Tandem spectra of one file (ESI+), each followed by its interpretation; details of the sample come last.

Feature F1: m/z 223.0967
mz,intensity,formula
149.0235,999,C8H5O3+ (C4H10O lost)
199.9967,583,
177.0548,269,C10H9O3+ (C2H6O lost)
176.9808,268,
194.9914,175,
163.1118,91,
223.0943,63,
121.1015,63,C9H13+ (C3H2O4 lost)
205.1224,62,
107.0858,58,C8H11+ (C4H4O4 lost)
95.0861,58,C7H11+ (C5H4O4 lost)
81.0706,57,C6H9+ (C6H6O4 lost)
93.0704,50,C7H9+ (C5H6O4 lost)
125.0965,49,C8H13O+ (C4H2O3 lost)
135.0805,45,C9H11O+ (C3H4O3 lost)
135.1173,45,C10H15+ (C2O4 lost)
165.0910,42,C10H13O2+ (C2H2O2 lost)
177.1273,42,
163.0750,40,C10H11O2+ (C2H4O2 lost)
149.0962,40,C10H13O+ (C2H2O3 lost)
167.0337,40,
145.1014,38,
Interpretation: Tentatively Diethyl phthalate, CCOC(=O)c1ccccc1C(=O)OCC or a related isomer (C12H14O4, [M+H]+). (p = 0.68). RT = 8.7 min.
Structure candidates for C12H14O4 [M+H]+, most likely first: Diethyl phthalate, CCOC(=O)c1ccccc1C(=O)OCC: 33%; something else: 67%

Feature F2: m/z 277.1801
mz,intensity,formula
235.1694,999,C15H23O2+ (C2H2O lost)
277.1800,941,precursor
57.0707,134,C4H9+
179.1068,110,C11H15O2+ (C6H10O lost)
230.9572,103,
93.0703,58,C7H9+ (C10H16O3 lost)
121.1014,43,C9H13+ (C8H12O3 lost)
107.0861,41,C8H11+ (C9H14O3 lost)
212.9463,39,
81.0705,39,
84.9604,37,
135.1168,37,
95.0860,32,
67.0550,31,
231.1386,28,
133.1012,27,
79.0548,27,
105.0702,24,
149.1326,23,
109.1013,23,
69.0707,22,
219.1387,22,
Interpretation: Ion C17H25O3+, likely [M+H]+ of C17H24O3; structure open. (p = 0.77). RT = 8.8 min.
Structure candidates for C17H24O3 [M+H]+, most likely first: (2,6-ditert-butyl-4-formylphenyl) acetate, CC(=O)Oc1c(C(C)(C)C)cc(C=O)cc1C(C)(C)C: 25%; (2,4-ditert-butyl-6-formylphenyl) acetate, CC(=O)Oc1c(C=O)cc(C(C)(C)C)cc1C(C)(C)C: 5%; (3,6-ditert-butyl-2-formylphenyl) acetate, CC(=O)Oc1c(C(C)(C)C)ccc(C(C)(C)C)c1C=O: 3%; CC(=O)OC=C1C=C(C(C)(C)C)C(=O)C(C(C)(C)C)=C1: 3%; something else: 64%

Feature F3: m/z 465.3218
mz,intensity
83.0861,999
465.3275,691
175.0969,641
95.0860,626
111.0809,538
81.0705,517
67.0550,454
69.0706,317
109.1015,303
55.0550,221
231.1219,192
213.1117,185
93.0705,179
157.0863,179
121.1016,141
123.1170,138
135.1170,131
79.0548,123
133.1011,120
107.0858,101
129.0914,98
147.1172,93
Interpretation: Ranked ion formulas (unconfirmed): C27H45O6+, score 0.56. If C27H45O6+: fragment formulas: 175.0969 C8H15O4+, 157.0863 C8H13O3+, 147.1172 C11H15+, 135.1170 C10H15+, 133.1011 C10H13+, 129.0914 C7H13O2+, 123.1170 C9H15+, 121.1016 C9H13+, 111.0809 C7H11O+, 109.1015 C8H13+, 107.0858 C8H11+, 95.0860 C7H11+, 93.0705 C7H9+, 83.0861 C6H11+, 81.0705 C6H9+, 79.0548 C6H7+, 69.0706 C5H9+, 67.0550 C5H7+, 55.0550 C4H7+. RT = 9.2 min

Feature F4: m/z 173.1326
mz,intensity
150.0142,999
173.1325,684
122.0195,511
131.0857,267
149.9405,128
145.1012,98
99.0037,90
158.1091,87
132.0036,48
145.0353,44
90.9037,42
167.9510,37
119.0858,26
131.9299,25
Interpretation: Composition C13H17+; not identified further. A better scan would help confirm this. Much of the strong signal is not assigned to this ion. RT = 9.1 min

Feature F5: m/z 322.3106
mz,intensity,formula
322.3104,999,precursor
304.1908,105,
115.0756,86,
95.0859,58,C7H11+
83.0861,58,C6H11+
69.0705,51,C5H9+
81.0705,47,C6H9+
97.1016,47,C7H13+
293.2842,46,C20H37O+ (CH3N lost)
109.1016,46,C8H13+
123.1171,24,C9H15+ (C12H25NO lost)
67.0549,23,C5H7+
111.1173,22,C8H15+
135.1170,22,C10H15+ (C11H25NO lost)
57.0706,21,C4H9+
286.1813,21,
121.1014,19,C9H13+
55.0550,18,C4H7+
71.0861,15,C5H11+
107.0862,14,C8H11+
276.1977,13,
305.2828,13,
Interpretation: Best ion formula, uncertain: C21H40NO+. This ion alone may not settle the call. (p = 0.74). RT = 9.2 min

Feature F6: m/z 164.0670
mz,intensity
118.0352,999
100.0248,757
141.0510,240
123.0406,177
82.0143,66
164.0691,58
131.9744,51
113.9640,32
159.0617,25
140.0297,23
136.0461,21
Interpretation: Reads as magnesium adduct ion (MgC6H10N3O+). (p = 0.65). RT = 9.3 min

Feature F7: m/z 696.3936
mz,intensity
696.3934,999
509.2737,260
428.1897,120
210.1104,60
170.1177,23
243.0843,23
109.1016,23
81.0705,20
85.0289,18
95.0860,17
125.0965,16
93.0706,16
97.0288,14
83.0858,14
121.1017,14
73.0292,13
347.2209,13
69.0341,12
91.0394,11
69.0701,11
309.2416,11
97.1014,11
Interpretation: Low-mass fragments fit 170.1177 C9H16NO2+, 125.0965 C8H13O+, 121.1017 C9H13+, 109.1016 C8H13+, 97.0288 C5H5O2+, 95.0860 C7H11+, 93.0706 C7H9+, 85.0289 C4H5O2+, 83.0858 C6H11+, 81.0705 C6H9+, 73.0292 C3H5O2+. Ranked ion formulas (unconfirmed): C34H59NNaO12+, score 0.27; C40H58NO7S+, score 0.13. RT = 9.1 min

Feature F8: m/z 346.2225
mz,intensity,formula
113.0600,999,C6H9O2+
155.1064,326,C9H15O2+ (C8H17NO4 lost)
127.1118,306,C8H15O+
81.0702,258,C6H9+
156.1101,243,
128.1150,226,
71.0496,218,C4H7O+
328.2628,167,
314.2485,156,
205.0838,132,
322.9348,125,
109.1014,121,C8H13+
67.0550,115,C5H7+
323.1703,113,
95.0854,109,C7H11+
93.0702,105,C7H9+
328.1897,103,C17H28O6+•
127.0755,99,C7H11O2+
84.9600,92,
216.1009,89,
111.0807,83,C7H11O+
133.1011,81,C10H13+
Interpretation: Best ion formula, uncertain: C17H32NO6+. (p = 0.84). RT = 9.1 min.
Structure candidates for C17H28O6 [M+NH4]+, most likely first: C=CC(=O)OCCCOCC(C)(C)COCCCOC(=O)C=C: 24%; something else: 76%

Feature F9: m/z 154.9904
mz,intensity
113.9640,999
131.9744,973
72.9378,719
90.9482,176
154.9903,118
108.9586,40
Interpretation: Reads as inorganic or metal-containing ion. (p = 0.80). RT = 8.7 min

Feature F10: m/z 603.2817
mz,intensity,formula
377.2665,999,C21H38NaO4+
137.0462,174,
95.0860,103,C7H11+
81.0705,81,C6H9+
585.2731,75,C27H46NaO10S+ (H2O lost)
58.9613,70,
83.0860,62,C6H11+
71.0401,57,
249.2205,50,C15H30NaO+
73.0290,46,C3H5O2+
85.0289,44,C4H5O2+
373.1412,43,
69.0704,42,C5H9+
109.0289,42,C6H5O2+
97.1016,39,
109.1018,39,
469.7923,38,
191.0011,38,
341.0496,37,
119.0863,37,
123.1174,36,
163.0750,36,
Interpretation: Tentatively the lipid SQMG 18:2 (C27H48O11S, [M+Na]+). (p = 0.58). RT = 8.9 min

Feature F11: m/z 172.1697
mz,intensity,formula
172.1696,999,precursor
88.0762,215,C4H10NO+ from *CCCC(N)=O
102.0917,107,C5H12NO+ from *CCCCC(N)=O
148.9771,52,
74.0607,52,C3H8NO+ (C7H14 lost)
57.0706,50,C4H9+ from *CCCC
116.1072,29,C6H14NO+ from *CCCCCC(N)=O
71.0862,25,C5H11+ from *CCCCC
69.0705,14,C5H9+ (C5H13NO lost)
85.1017,12,C6H13+ from *CCCCCC
125.9612,10,
100.0761,9,C5H10NO+ from *CCCCC(N)=O
72.0449,9,C3H6NO+ (C7H16 lost)
89.0714,8,
86.0605,8,
95.0861,7,
130.1226,7,
71.0499,7,
83.0860,7,
81.0705,6,
130.9664,6,
109.1015,6,
Interpretation: Likely Decanamide, CCCCCCCCCC(N)=O (C10H21NO, [M+H]+). Likely class: Fatty Acyls. (p = 0.73). RT = 8.8 min.
Structure candidates for C10H21NO [M+H]+, most likely first: Decanamide, CCCCCCCCCC(N)=O: 73%; something else: 27%

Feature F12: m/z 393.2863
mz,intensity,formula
376.2596,999,C21H34N3O3+ (NH3 lost)
302.1878,58,
81.0704,25,
293.1870,24,
107.0859,24,
292.2024,23,
57.0706,23,
109.1018,23,
Interpretation: Tentatively CC(C)(C)C(=O)Nc1cc(NC(=O)C(C)(C)C)cc(NC(=O)C(C)(C)C)c1 (C21H33N3O3, [M+NH4]+). Likely class: Benzene and substituted derivatives. (p = 0.62). RT = 9.2 min.
Structure candidates for C21H33N3O3 [M+NH4]+, most likely first: CC(C)(C)C(=O)Nc1cc(NC(=O)C(C)(C)C)cc(NC(=O)C(C)(C)C)c1: 62%; N-[3,5-bis(2-methylbutanoylamino)phenyl]-2-methylbutanamide, CCC(C)C(=O)Nc1cc(NC(=O)C(C)CC)cc(NC(=O)C(C)CC)c1: 5%; something else: 33%

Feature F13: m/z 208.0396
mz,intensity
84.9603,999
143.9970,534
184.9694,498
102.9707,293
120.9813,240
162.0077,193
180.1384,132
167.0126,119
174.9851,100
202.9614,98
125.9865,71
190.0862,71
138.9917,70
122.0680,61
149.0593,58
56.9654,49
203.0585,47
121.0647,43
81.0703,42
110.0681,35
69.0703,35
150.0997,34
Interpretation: Reads as inorganic or metal-containing ion. (p = 0.80). RT = 8.6 min

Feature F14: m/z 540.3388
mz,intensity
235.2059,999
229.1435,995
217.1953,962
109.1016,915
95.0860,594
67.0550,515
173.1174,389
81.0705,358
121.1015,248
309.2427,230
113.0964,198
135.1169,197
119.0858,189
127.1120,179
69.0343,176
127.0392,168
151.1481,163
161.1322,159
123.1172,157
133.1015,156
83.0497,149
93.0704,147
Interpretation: Low-mass fragments fit 173.1174 C9H17O3+, 151.1481 C11H19+, 135.1169 C10H15+, 133.1015 C10H13+, 127.1120 C8H15O+, 127.0392 C6H7O3+, 123.1172 C9H15+, 121.1015 C9H13+, 119.0858 C9H11+, 113.0964 C7H13O+, 109.1016 C8H13+, 95.0860 C7H11+, 93.0704 C7H9+, 83.0497 C5H7O+, 81.0705 C6H9+. Ranked ion formulas (unconfirmed): C25H50NO11+, score 0.49. RT = 8.7 min

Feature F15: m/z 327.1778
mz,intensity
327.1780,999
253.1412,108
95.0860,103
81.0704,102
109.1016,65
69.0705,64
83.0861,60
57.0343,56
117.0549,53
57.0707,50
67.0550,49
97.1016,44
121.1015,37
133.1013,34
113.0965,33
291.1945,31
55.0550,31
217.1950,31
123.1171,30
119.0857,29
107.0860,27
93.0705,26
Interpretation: Low-mass fragments fit 133.1013 C10H13+, 123.1171 C9H15+, 121.1015 C9H13+, 119.0857 C9H11+, 117.0549 C5H9O3+, 113.0965 C7H13O+, 109.1016 C8H13+, 107.0860 C8H11+, 97.1016 C7H13+, 95.0860 C7H11+, 93.0705 C7H9+, 83.0861 C6H11+, 81.0704 C6H9+, 69.0705 C5H9+. RT = 9.3 min

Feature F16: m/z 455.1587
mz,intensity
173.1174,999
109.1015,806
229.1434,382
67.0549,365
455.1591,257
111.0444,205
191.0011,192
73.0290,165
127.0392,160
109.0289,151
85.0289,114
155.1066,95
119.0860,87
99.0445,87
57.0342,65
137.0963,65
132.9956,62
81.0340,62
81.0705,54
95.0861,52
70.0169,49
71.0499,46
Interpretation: Low-mass fragments fit 173.1174 C9H17O3+, 137.0963 C9H13O+, 127.0392 C6H7O3+, 119.0860 C9H11+, 111.0444 C6H7O2+, 109.1015 C8H13+, 109.0289 C6H5O2+, 99.0445 C5H7O2+, 95.0861 C7H11+, 85.0289 C4H5O2+, 81.0705 C6H9+, 81.0340 C5H5O+, 73.0290 C3H5O2+, 67.0549 C5H7+. Ranked ion formulas (unconfirmed): C20H28N2O8P+, score 0.42. RT = 9.1 min

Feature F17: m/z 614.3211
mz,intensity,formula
353.2690,999,C21H37O4+
279.2321,518,C18H31O2+
579.2842,401,C27H47O11S+ (H2O + NH3 lost)
153.1274,231,C10H17O+
229.1433,150,C12H21O4+
95.0861,137,C7H11+
81.0705,129,C6H9+
109.1014,123,C8H13+
261.2219,121,C18H29O+
141.1274,109,C9H17O+
121.1016,109,C9H13+
69.0705,103,C5H9+
135.1167,90,C10H15+
173.1170,88,C9H17O3+
107.0858,76,C8H11+
67.0549,76,C5H7+
93.0705,64,C7H9+
251.2363,61,
57.0707,61,C4H9+
123.1169,56,C9H15+
243.2102,51,
233.2266,50,C17H29+
Interpretation: Ion C27H52NO12S+, likely [M+NH4]+ of C27H48O12S; structure open. (p = 0.78). RT = 9.1 min

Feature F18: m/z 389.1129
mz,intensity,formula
389.1131,999,precursor
273.0288,550,C12H11NaO4P+ (C6H12O2 lost)
314.0551,35,
59.0499,34,C3H7O+
139.0733,19,
109.1013,17,
95.0859,13,
Interpretation: Ion C18H23NaO6P+, likely [M+Na]+ of C18H23O6P; structure open. This ion alone may not settle the call. (p = 0.75). RT = 8.8 min

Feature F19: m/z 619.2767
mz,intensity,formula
393.2610,999,
355.2329,139,C16H35O8+
601.2637,90,
337.2224,84,C16H33O7+
521.3080,48,
269.1359,45,
341.0501,33,
319.2245,32,
115.0368,20,
Interpretation: Ion C27H48NaO12S+, likely [M+Na]+ of C27H48O12S; structure open. This ion alone may not settle the call. (p = 0.73). RT = 9.0 min

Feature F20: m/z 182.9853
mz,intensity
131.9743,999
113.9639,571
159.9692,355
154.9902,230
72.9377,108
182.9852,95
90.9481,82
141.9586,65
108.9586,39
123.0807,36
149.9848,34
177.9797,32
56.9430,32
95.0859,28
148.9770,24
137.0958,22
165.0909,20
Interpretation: Reads as inorganic or metal-containing ion. A better scan would help confirm this. (p = 0.78). RT = 9.2 min

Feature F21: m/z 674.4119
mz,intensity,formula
170.1177,999,C9H16NO2+
494.3478,670,C28H48NO6+ (C6H12O6 lost)
125.0963,298,C8H13O+
244.1545,282,C12H22NO4+
325.2375,242,C19H33O4+
227.1280,180,C12H19O4+
251.2009,163,C16H27O2+
398.2537,148,C21H36NO6+
107.0859,130,C8H11+
135.0806,127,C9H11O+
153.0911,116,C9H13O2+
97.1016,101,C7H13+
109.1016,85,C8H13+
189.1122,84,C9H17O4+
142.1228,69,C8H16NO+
229.1436,67,C12H21O4+
512.3584,65,C28H50NO7+ (C6H10O5 lost)
81.0704,63,C6H9+
67.0550,61,C5H7+
188.1281,52,C9H18NO3+
495.3293,46,
121.1014,44,C9H13+
Interpretation: Best ion formula, uncertain: C34H60NO12+. (p = 0.59). RT = 9.2 min

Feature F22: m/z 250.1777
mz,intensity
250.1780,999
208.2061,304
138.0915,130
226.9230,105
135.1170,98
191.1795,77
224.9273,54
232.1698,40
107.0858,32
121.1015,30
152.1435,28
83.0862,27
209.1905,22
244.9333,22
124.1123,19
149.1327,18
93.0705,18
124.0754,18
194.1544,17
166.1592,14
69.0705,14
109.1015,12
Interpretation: Composition C13H25NNaO2+; not identified further. This ion alone may not settle the call. RT = 9.1 min

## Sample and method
Source given for the study: environmental samples
Sample metadata: material: algae extract; method: laboratory 7; extract: PPL solid-phase extraction
Project: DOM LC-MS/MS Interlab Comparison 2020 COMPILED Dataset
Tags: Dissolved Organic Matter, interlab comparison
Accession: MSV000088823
